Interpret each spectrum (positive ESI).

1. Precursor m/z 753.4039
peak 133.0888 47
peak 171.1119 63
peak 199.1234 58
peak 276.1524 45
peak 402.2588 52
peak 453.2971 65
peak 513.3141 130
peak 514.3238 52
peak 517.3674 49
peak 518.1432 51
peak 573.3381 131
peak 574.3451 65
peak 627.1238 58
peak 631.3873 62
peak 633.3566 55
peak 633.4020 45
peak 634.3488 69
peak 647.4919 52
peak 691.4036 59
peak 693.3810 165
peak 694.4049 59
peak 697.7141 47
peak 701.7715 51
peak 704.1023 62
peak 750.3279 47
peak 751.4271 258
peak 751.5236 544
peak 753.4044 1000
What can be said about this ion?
Neutral losses: C2H4O2 to 693.3810, C6H12O6 to 573.3381. RT 405 s.

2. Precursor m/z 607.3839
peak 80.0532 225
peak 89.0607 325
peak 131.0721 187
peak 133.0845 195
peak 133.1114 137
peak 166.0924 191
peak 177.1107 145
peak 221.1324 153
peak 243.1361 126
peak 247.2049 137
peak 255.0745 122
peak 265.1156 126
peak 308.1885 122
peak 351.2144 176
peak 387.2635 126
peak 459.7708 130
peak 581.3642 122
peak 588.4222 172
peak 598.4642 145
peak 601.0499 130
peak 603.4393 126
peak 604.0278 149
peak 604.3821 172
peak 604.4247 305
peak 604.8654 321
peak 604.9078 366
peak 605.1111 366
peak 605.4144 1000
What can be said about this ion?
No annotation. RT 405 s.

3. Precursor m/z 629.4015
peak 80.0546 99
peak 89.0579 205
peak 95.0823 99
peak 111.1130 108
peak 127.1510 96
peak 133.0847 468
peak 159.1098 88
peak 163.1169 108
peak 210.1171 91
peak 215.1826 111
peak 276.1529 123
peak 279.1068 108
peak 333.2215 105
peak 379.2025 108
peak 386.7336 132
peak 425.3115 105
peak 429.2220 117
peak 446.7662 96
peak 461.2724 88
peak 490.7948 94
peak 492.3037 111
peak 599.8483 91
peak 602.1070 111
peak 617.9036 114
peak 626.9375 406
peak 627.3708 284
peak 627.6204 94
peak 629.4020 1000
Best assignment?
Best ion formula, uncertain: C35H58NaO8+. RT 405 s.

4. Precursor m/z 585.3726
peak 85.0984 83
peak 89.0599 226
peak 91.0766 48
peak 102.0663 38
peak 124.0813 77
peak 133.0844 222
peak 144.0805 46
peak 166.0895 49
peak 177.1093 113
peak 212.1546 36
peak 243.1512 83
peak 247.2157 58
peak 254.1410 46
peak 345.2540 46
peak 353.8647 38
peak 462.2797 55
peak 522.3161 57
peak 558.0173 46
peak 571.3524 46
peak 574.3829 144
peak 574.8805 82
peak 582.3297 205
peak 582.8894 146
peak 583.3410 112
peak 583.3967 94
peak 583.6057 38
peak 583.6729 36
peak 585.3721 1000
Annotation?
By mass alone: 144.0805 C10H10N+, 89.0599 C4H9O2+. Commonly read as 89.0599 (polyethylene glycol unit), though other structures fit. RT 405 s.

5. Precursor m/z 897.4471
peak 133.1010 60 [C10H13+]
peak 159.1193 42
peak 169.1009 84 [C13H13+]
peak 258.1470 44
peak 283.1604 52
peak 317.2473 49 [C21H33O2+]
peak 405.2045 42
peak 421.3029 45
peak 537.3177 113 [C31H46NaO6+]
peak 584.8433 43
peak 595.3623 62
peak 597.3350 87 [C33H50NaO8+]
peak 617.3699 43
peak 657.3571 51 [C35H54NaO10+]
peak 673.0983 49
peak 763.1265 43
peak 776.4393 51
peak 777.4144 135
peak 778.3786 52 [C40H58O15+•]
peak 778.4163 83 [C41H62O14+•]
peak 831.5103 48
peak 835.4539 68
peak 837.4235 94 [C41H66NaO16+ (C2H4O2 lost)]
peak 838.4285 129
peak 893.5302 48
peak 894.0187 84
peak 895.4567 218
peak 897.4449 1000 [precursor]
Which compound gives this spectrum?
Best ion formula, uncertain: C43H70NaO18+. A better scan would help confirm this. Confidence 0.71. RT 406 s.

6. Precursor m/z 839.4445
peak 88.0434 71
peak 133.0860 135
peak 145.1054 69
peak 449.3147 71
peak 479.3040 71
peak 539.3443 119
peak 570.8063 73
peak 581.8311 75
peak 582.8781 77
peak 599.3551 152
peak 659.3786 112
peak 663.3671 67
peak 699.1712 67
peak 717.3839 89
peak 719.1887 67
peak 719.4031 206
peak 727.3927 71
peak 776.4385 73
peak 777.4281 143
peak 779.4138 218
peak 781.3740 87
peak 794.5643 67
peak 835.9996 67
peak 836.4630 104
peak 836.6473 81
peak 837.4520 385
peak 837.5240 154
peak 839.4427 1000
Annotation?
Best ion formula, uncertain: C41H68NaO16+. A better scan would help confirm this. RT 406 s.

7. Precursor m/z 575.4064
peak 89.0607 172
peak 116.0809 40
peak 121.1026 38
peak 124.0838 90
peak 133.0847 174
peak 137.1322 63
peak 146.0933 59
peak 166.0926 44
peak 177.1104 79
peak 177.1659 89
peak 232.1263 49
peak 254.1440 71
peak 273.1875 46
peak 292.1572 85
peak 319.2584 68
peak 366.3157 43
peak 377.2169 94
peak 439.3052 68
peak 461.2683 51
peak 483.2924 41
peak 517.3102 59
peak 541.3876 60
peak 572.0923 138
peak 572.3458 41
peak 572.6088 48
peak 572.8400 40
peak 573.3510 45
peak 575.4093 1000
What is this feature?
By mass alone: 137.1322 C10H17+, 116.0809 C4H10N3O+. RT 406 s.

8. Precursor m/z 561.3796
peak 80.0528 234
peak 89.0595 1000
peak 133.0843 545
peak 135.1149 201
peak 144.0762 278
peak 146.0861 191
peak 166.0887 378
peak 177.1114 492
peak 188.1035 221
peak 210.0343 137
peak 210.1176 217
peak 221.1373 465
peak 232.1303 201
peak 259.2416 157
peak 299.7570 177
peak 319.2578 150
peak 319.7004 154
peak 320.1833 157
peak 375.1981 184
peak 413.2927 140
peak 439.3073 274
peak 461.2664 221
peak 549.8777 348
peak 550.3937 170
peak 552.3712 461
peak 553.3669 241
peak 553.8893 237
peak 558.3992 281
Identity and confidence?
By mass alone: 144.0762 C5H10N3O2+, 89.0595 C4H9O2+. Commonly read as 89.0595 (polyethylene glycol unit), though other structures fit. RT 407 s.

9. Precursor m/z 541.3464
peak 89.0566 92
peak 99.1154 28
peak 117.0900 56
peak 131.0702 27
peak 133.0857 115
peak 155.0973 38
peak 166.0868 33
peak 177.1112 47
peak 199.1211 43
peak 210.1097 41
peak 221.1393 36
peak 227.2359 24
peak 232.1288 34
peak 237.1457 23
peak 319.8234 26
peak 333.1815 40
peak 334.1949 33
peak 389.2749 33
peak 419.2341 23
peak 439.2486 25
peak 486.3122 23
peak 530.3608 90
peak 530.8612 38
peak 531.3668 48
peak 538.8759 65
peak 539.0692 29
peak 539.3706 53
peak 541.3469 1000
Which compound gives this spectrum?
By mass alone: 166.0868 C9H12NO2+, 131.0702 C6H11O3+. RT 407 s.

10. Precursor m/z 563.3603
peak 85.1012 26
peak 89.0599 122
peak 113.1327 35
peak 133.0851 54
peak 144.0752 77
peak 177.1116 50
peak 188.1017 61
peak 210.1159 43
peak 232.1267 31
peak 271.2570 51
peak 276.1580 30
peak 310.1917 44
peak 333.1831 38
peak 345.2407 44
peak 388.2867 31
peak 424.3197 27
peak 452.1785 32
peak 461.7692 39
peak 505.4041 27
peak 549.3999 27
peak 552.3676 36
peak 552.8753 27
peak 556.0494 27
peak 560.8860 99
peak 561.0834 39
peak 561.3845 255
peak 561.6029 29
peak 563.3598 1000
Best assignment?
By mass alone: 113.1327 C8H17+, 89.0599 C4H9O2+, 85.1012 C6H13+. Commonly read as 89.0599 (polyethylene glycol unit), though other structures fit. RT 407 s.

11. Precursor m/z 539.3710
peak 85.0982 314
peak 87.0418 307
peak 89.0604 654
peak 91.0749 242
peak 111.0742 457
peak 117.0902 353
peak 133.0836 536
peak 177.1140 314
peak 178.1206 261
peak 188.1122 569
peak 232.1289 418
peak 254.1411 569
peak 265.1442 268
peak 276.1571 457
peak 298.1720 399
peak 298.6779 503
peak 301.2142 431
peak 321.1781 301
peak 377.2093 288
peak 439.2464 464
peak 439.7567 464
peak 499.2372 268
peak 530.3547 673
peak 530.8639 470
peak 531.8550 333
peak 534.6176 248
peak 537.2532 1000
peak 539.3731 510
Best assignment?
By mass alone: 91.0749 C4H11O2+, 89.0604 C4H9O2+. Commonly read as 89.0604 (polyethylene glycol unit), though other structures fit. RT 408 s.

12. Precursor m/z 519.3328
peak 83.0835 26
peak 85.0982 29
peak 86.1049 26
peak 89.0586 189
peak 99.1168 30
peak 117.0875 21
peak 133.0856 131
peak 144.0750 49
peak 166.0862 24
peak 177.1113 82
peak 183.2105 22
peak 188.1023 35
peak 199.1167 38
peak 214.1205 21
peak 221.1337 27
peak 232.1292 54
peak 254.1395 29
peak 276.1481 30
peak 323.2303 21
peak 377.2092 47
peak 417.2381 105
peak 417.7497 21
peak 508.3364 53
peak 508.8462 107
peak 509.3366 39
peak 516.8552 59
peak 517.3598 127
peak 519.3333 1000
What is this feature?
By mass alone: 99.1168 C7H15+, 89.0586 C4H9O2+. Commonly read as 89.0586 (polyethylene glycol unit), though other structures fit. RT 409 s.

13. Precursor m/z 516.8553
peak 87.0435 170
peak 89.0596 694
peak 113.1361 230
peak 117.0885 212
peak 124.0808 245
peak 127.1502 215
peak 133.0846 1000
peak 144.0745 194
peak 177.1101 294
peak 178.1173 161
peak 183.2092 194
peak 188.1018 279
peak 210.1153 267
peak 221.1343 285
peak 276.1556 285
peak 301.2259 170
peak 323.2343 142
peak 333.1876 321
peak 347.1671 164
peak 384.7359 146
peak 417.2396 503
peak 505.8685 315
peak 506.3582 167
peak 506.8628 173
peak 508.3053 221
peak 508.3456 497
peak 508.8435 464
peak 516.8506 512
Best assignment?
By mass alone: 89.0596 C4H9O2+, 87.0435 C4H7O2+. Commonly read as 89.0596 (polyethylene glycol unit), though other structures fit. RT 409 s.

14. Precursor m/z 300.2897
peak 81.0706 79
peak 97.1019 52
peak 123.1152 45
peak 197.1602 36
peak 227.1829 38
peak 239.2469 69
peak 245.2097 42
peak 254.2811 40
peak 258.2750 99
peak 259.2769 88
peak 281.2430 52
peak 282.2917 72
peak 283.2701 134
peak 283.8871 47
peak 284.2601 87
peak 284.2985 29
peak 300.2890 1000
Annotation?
The ion is C18H38NO2+. RT 409 s.

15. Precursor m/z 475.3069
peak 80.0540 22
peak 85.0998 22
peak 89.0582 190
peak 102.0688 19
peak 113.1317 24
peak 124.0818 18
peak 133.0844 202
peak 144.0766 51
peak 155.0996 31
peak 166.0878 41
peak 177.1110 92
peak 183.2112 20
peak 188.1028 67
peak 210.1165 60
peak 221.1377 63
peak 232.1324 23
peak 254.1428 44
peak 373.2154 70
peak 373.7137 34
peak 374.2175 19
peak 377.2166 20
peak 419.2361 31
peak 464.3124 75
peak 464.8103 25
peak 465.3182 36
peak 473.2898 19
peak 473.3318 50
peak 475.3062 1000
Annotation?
Best ion formula, uncertain: C28H43O6+. A better scan would help confirm this. RT 410 s.

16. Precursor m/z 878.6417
peak 87.0441 24 [C4H7O2+]
peak 89.0585 164 [C4H9O2+]
peak 91.0585 26
peak 117.0909 39 [C6H13O2+]
peak 131.0719 34
peak 133.0847 311 [C6H13O3+]
peak 134.0856 34
peak 135.1188 18
peak 161.1141 21
peak 177.1126 144
peak 181.1023 19
peak 183.2093 50 [C13H27+]
peak 221.1348 25
peak 223.1540 28 [C10H23O5+]
peak 227.2297 22
peak 265.1633 22 [C12H25O6+]
peak 271.2656 24
peak 291.2048 18
peak 309.1903 29 [C14H29O7+]
peak 327.1884 20
peak 334.2411 18
peak 370.8930 21
peak 525.2776 19
peak 679.4068 22 [C30H63O16+]
peak 861.6115 73 [C43H89O16+ (NH3 lost)]
peak 862.5956 34
peak 875.5861 21
peak 878.6416 1000 [precursor]
Identity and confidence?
Likely formula C43H88O16 ([M+NH4]+, ion C43H92NO16+). Confidence 0.73. RT 411 s.
Candidates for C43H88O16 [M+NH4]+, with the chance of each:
CCCCCCCCCCCCCOCCOCCOCCOCCOCCOCCOCCOCCOCCOCCOCCOCCOCCOCCOCCO: 0.38
CC(C)CCCCCCCCCCOCCOCCOCCOCCOCCOCCOCCOCCOCCOCCOCCOCCOCCOCCOCCO: 0.04
none of these: 0.58

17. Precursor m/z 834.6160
peak 89.0586 193 [C4H9O2+]
peak 99.1189 19
peak 113.1329 13 [C8H17+]
peak 117.0898 31 [C6H13O2+]
peak 131.0707 31 [C6H11O3+]
peak 133.0850 237 [C6H13O3+]
peak 134.0911 17
peak 145.0991 13
peak 177.1103 49
peak 178.1168 19
peak 183.2115 46
peak 184.2080 14
peak 185.1227 13
peak 199.1282 17
peak 221.1406 23
peak 271.2657 26
peak 397.3094 17 [C27H41O2+]
peak 539.3464 19
peak 597.3876 14
peak 719.3948 14
peak 778.4404 14
peak 779.4182 19
peak 803.8546 18
peak 817.5832 59 [C41H85O15+ (NH3 lost)]
peak 818.5930 25
peak 819.6013 24
peak 832.1694 19
peak 834.6130 1000 [precursor]
Annotation?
Best ion formula, uncertain: C41H88NO15+. Confidence 0.68. RT 412 s.
Candidates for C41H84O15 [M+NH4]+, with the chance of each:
CCCCCCCCCCCCCOCCOCCOCCOCCOCCOCCOCCOCCOCCOCCOCCOCCOCCOCCO: 0.32
CC(C)CCCCCCCCCCOCCOCCOCCOCCOCCOCCOCCOCCOCCOCCOCCOCCOCCOCCO: 0.05
none of these: 0.63

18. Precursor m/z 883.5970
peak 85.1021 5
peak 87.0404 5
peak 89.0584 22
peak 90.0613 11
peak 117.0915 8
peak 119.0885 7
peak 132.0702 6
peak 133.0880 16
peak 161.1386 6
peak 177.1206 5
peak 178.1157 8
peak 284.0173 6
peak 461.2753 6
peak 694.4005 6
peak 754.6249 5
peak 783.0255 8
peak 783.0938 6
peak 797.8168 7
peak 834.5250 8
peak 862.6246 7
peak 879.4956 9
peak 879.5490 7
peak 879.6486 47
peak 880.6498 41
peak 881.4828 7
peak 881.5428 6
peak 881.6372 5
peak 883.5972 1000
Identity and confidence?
Best ion formula, uncertain: C43H88NaO16+. This ion alone may not settle the call. RT 412 s.

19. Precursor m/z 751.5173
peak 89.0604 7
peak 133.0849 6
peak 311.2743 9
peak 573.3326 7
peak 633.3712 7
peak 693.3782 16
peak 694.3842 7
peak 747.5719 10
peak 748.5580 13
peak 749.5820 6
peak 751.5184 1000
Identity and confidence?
The ion is C37H76NaO13+. This ion alone may not settle the call. RT 413 s.

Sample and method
Species: Homo sapiens
Mass spectrometer: maXis impact HD
Run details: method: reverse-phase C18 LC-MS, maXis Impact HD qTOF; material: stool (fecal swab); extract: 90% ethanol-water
Project: American Gut Phase 1 - Metabolomics
